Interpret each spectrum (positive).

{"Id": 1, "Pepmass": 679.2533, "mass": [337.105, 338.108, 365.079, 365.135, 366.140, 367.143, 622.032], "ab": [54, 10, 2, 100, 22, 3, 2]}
Formula candidates: C40H39O10+ (score 0.12, explains 95%). It comes off at 5 s.

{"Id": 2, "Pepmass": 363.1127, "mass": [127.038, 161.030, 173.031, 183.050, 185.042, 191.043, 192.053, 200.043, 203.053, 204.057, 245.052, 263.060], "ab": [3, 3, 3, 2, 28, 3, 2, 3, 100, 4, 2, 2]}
Formula candidates: C16H19N4O4S+ (score 0.33, explains 96%). It comes off at 17 s.

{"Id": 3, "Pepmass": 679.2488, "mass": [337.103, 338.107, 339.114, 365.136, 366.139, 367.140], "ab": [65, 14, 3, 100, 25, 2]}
Formula candidates: C29H43O18+ (score 0.16, explains 96%). It comes off at 74 s.

{"Id": 4, "Pepmass": 169.0488, "mass": [68.999, 81.038, 84.961, 111.007, 126.031, 127.034, 141.055], "ab": [12, 6, 8, 100, 24, 6, 35], "ann": ["C3HO2+", "", "", "C5H3O3+ (loss of C3H6O)", "", "", "C7H9O3+ (loss of CO)"]}
Tentatively 2,6-Dimethoxyquinone, COC1=CC(=O)C=C(OC)C1=O (C8H8O4, [M+H]+). Class: Organooxygen compounds. It comes off at 101 s.
Candidates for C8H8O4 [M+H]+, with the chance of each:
- 2,6-Dimethoxyquinone, COC1=CC(=O)C=C(OC)C1=O (0.60)
- 2,5-Dimethoxy-1,4-benzoquinone, COC1=CC(=O)C(OC)=CC1=O (0.14)
- 4,5-dimethoxycyclohexa-3,5-diene-1,2-dione, COC1=CC(=O)C(=O)C=C1OC (0.05)
- 3,5-dimethoxycyclohexa-3,5-diene-1,2-dione, COC1=CC(=O)C(=O)C(OC)=C1 (0.04)
- other (0.17)

{"Id": 5, "Pepmass": 169.0493, "mass": [68.997, 84.959, 97.028, 111.007, 112.012, 124.017, 126.029, 141.052], "ab": [6, 6, 4, 100, 4, 8, 18, 29], "ann": ["C3HO2+", "", "", "C5H3O3+ (loss of C3H6O)", "", "", "", ""]}
Tentatively 2,6-Dimethoxyquinone, COC1=CC(=O)C=C(OC)C1=O (C8H8O4, [M+H]+). Class: Organooxygen compounds. It comes off at 102 s.
Candidates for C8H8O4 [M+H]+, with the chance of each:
- 2,6-Dimethoxyquinone, COC1=CC(=O)C=C(OC)C1=O (0.60)
- 2,5-Dimethoxy-1,4-benzoquinone, COC1=CC(=O)C(OC)=CC1=O (0.14)
- 4,5-dimethoxycyclohexa-3,5-diene-1,2-dione, COC1=CC(=O)C(=O)C=C1OC (0.05)
- 3,5-dimethoxycyclohexa-3,5-diene-1,2-dione, COC1=CC(=O)C(=O)C(OC)=C1 (0.04)
- other (0.17)

{"Id": 6, "Pepmass": 169.0488, "mass": [68.998, 81.034, 84.960, 96.019, 109.026, 111.007, 112.011, 124.016, 126.031, 127.036, 141.055, 142.057], "ab": [9, 4, 6, 2, 3, 100, 7, 4, 32, 3, 39, 2], "ann": ["C3HO2+", "C5H5O+ (loss of C3H4O3)", "", "", "", "C5H3O3+ (loss of C3H6O)", "", "", "", "", "C7H9O3+ (loss of CO)", ""]}
Tentatively 2,6-Dimethoxyquinone, COC1=CC(=O)C=C(OC)C1=O (C8H8O4, [M+H]+). Class: Organooxygen compounds. It comes off at 107 s.
Candidates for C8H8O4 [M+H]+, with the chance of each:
- 2,6-Dimethoxyquinone, COC1=CC(=O)C=C(OC)C1=O (0.60)
- 2,5-Dimethoxy-1,4-benzoquinone, COC1=CC(=O)C(OC)=CC1=O (0.14)
- 4,5-dimethoxycyclohexa-3,5-diene-1,2-dione, COC1=CC(=O)C(=O)C=C1OC (0.05)
- 3,5-dimethoxycyclohexa-3,5-diene-1,2-dione, COC1=CC(=O)C(=O)C(OC)=C1 (0.04)
- other (0.17)

{"Id": 7, "Pepmass": 305.1568, "mass": [105.034, 123.044, 137.058, 138.060, 150.982, 181.067, 305.156], "ab": [5, 3, 38, 3, 4, 4, 100], "ann": ["C7H5O+", "C7H7O2+", "", "", "", "", "C12H26NaO7+ precursor"]}
[M+Na]+ of C12H26O7, probably Hexaethylene glycol, OCCOCCOCCOCCOCCOCCO. Another ion of the same compound would help confirm this. It comes off at 123 s.

{"Id": 8, "Pepmass": 343.1526, "mass": [105.034, 125.060, 153.054, 154.060, 163.074, 164.078, 170.052, 181.050, 185.081], "ab": [79, 9, 25, 11, 100, 14, 4, 5, 35], "ann": ["C7H5O+", "C7H9O2+", "C8H9O3+", "", "C10H11O2+", "", "", "C9H9O4+", "C9H13O4+"]}
Likely formula C20H22O5 ([M+H]+, ion C20H23O5+). It comes off at 136 s.
Candidates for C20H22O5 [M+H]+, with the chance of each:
- Di(propylene glycol) dibenzoate, CC(COCC(C)OC(=O)c1ccccc1)OC(=O)c1ccccc1 (0.30)
- 2-(2-benzoyloxypropoxy)propyl benzoate, CC(COC(=O)c1ccccc1)OCC(C)OC(=O)c1ccccc1 (0.19)
- 3-(3-benzoyloxypropoxy)propyl benzoate, O=C(OCCCOCCCOC(=O)c1ccccc1)c1ccccc1 (0.10)
- 2-(1-benzoyloxypropan-2-yloxy)propyl benzoate, CC(COC(=O)c1ccccc1)OC(C)COC(=O)c1ccccc1 (0.06)
- other (0.35)

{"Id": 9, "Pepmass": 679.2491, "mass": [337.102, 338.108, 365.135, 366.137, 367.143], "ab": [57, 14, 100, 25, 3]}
Formula candidates: C29H43O18+ (score 0.15, explains 100%). It comes off at 137 s.

{"Id": 10, "Pepmass": 343.1516, "mass": [105.033, 106.037, 123.044, 163.074, 164.080, 211.072, 341.194], "ab": [87, 6, 5, 100, 11, 6, 4], "ann": ["C7H5O+", "", "C7H7O2+", "C10H11O2+", "", "", ""]}
Tentatively Di(propylene glycol) dibenzoate, CC(COCC(C)OC(=O)c1ccccc1)OC(=O)c1ccccc1 (C20H22O5, [M+H]+). Class: Benzene and substituted derivatives. It comes off at 167 s.
Candidates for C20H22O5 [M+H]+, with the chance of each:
- Di(propylene glycol) dibenzoate, CC(COCC(C)OC(=O)c1ccccc1)OC(=O)c1ccccc1 (0.61)
- 2-(2-benzoyloxypropoxy)propyl benzoate, CC(COC(=O)c1ccccc1)OCC(C)OC(=O)c1ccccc1 (0.11)
- 3-(3-benzoyloxypropoxy)propyl benzoate, O=C(OCCCOCCCOC(=O)c1ccccc1)c1ccccc1 (0.10)
- 2-(1-benzoyloxypropan-2-yloxy)propyl benzoate, CC(COC(=O)c1ccccc1)OC(C)COC(=O)c1ccccc1 (0.09)
- other (0.09)

{"Id": 11, "Pepmass": 343.1516, "mass": [105.033, 106.037, 137.056, 147.039, 149.061, 153.055, 163.030, 163.074, 164.080, 181.049, 215.023, 229.076, 299.117, 341.187], "ab": [91, 13, 4, 5, 6, 5, 5, 100, 9, 32, 4, 4, 5, 6], "ann": ["C7H5O+", "", "", "", "C9H9O2+", "C8H9O3+", "", "C10H11O2+", "", "C9H9O4+", "", "", "", ""]}
Tentatively Di(propylene glycol) dibenzoate, CC(COCC(C)OC(=O)c1ccccc1)OC(=O)c1ccccc1 (C20H22O5, [M+H]+). Class: Benzene and substituted derivatives. It comes off at 175 s.
Candidates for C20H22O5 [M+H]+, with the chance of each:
- Di(propylene glycol) dibenzoate, CC(COCC(C)OC(=O)c1ccccc1)OC(=O)c1ccccc1 (0.59)
- 2-(2-benzoyloxypropoxy)propyl benzoate, CC(COC(=O)c1ccccc1)OCC(C)OC(=O)c1ccccc1 (0.11)
- 3-(3-benzoyloxypropoxy)propyl benzoate, O=C(OCCCOCCCOC(=O)c1ccccc1)c1ccccc1 (0.10)
- 2-(1-benzoyloxypropan-2-yloxy)propyl benzoate, CC(COC(=O)c1ccccc1)OC(C)COC(=O)c1ccccc1 (0.09)
- other (0.11)

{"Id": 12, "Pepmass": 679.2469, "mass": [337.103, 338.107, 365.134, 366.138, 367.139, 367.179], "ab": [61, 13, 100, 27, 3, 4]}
Formula candidates: C29H43O18+ (score 0.41, explains 97%). It comes off at 177 s.

{"Id": 13, "Pepmass": 343.1520, "mass": [105.034, 106.037, 155.072, 163.075, 164.077, 181.047, 231.050, 245.046, 249.062, 341.160, 341.194], "ab": [82, 5, 5, 100, 6, 6, 8, 4, 3, 6, 19], "ann": ["C7H5O+", "", "C8H11O3+", "C10H11O2+", "", "", "", "", "", "", ""]}
Tentatively Di(propylene glycol) dibenzoate, CC(COCC(C)OC(=O)c1ccccc1)OC(=O)c1ccccc1 (C20H22O5, [M+H]+). Class: Benzene and substituted derivatives. It comes off at 178 s.
Candidates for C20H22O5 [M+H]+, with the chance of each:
- Di(propylene glycol) dibenzoate, CC(COCC(C)OC(=O)c1ccccc1)OC(=O)c1ccccc1 (0.59)
- 2-(2-benzoyloxypropoxy)propyl benzoate, CC(COC(=O)c1ccccc1)OCC(C)OC(=O)c1ccccc1 (0.11)
- 3-(3-benzoyloxypropoxy)propyl benzoate, O=C(OCCCOCCCOC(=O)c1ccccc1)c1ccccc1 (0.10)
- 2-(1-benzoyloxypropan-2-yloxy)propyl benzoate, CC(COC(=O)c1ccccc1)OC(C)COC(=O)c1ccccc1 (0.09)
- other (0.11)

{"Id": 14, "Pepmass": 511.3214, "mass": [121.031, 149.062, 181.047, 199.061, 207.101, 217.071, 233.070, 235.084, 265.139, 266.144, 267.155, 268.159, 269.160, 281.134, 283.148, 309.093], "ab": [3, 3, 6, 2, 3, 2, 12, 14, 11, 2, 100, 16, 2, 5, 3, 3], "ann": ["", "", "C7H10NaO4+", "", "", "", "", "C9H15O7+", "C13H22NaO4+", "", "C13H24NaO4+", "", "", "", "", ""]}
The ion is C26H48NaO8+. A better scan would help confirm this. It comes off at 185 s.

{"Id": 15, "Pepmass": 343.1525, "mass": [105.033, 106.036, 163.074, 164.078, 181.049, 211.073, 215.029, 341.156, 341.196], "ab": [85, 8, 100, 12, 27, 4, 4, 6, 9], "ann": ["C7H5O+", "", "C10H11O2+", "", "C9H9O4+", "C14H11O2+", "", "", ""]}
Tentatively Di(propylene glycol) dibenzoate, CC(COCC(C)OC(=O)c1ccccc1)OC(=O)c1ccccc1 (C20H22O5, [M+H]+). Class: Benzene and substituted derivatives. It comes off at 187 s.
Candidates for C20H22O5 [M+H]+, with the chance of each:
- Di(propylene glycol) dibenzoate, CC(COCC(C)OC(=O)c1ccccc1)OC(=O)c1ccccc1 (0.60)
- 2-(2-benzoyloxypropoxy)propyl benzoate, CC(COC(=O)c1ccccc1)OCC(C)OC(=O)c1ccccc1 (0.11)
- 3-(3-benzoyloxypropoxy)propyl benzoate, O=C(OCCCOCCCOC(=O)c1ccccc1)c1ccccc1 (0.10)
- 2-(1-benzoyloxypropan-2-yloxy)propyl benzoate, CC(COC(=O)c1ccccc1)OC(C)COC(=O)c1ccccc1 (0.09)
- other (0.10)

{"Id": 16, "Pepmass": 605.2172, "mass": [163.075, 167.069, 187.070, 189.051, 219.103, 249.111, 250.112, 251.118, 261.105, 265.102, 265.139, 267.154, 291.119, 292.125, 293.135, 295.154, 307.149, 320.102, 321.130, 323.144, 337.103, 339.181, 351.174, 363.134, 365.132, 366.134, 444.173, 445.181, 446.188, 495.153, 521.188, 521.680, 590.195, 602.203, 602.704, 605.217], "ab": [1, 2, 1, 1, 1, 9, 3, 2, 1, 1, 1, 2, 19, 2, 1, 1, 1, 1, 1, 1, 6, 1, 1, 1, 9, 2, 1, 4, 1, 3, 1, 1, 2, 1, 1, 100], "ann": ["", "", "", "C9H10NaO3+", "C13H15O3+", "", "", "", "", "", "C13H22NaO4+", "C13H24NaO4+", "", "", "", "", "", "", "", "", "C18H18NaO5+", "", "", "", "C11H25O13+", "", "", "", "", "", "", "", "", "", "", "C28H38NaO13+ precursor"]}
Likely formula C28H38O13 ([M+Na]+, ion C28H38NaO13+). A better scan would help confirm this. It comes off at 190 s.

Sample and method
Organism: Homo sapiens
Instrument: maXis
Preparation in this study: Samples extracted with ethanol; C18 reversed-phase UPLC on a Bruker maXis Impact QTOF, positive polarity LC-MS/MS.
Material: skin swab
Clinical group: healthy late preterm infant
Method: C18 RP-UPLC maXis Impact positive mode
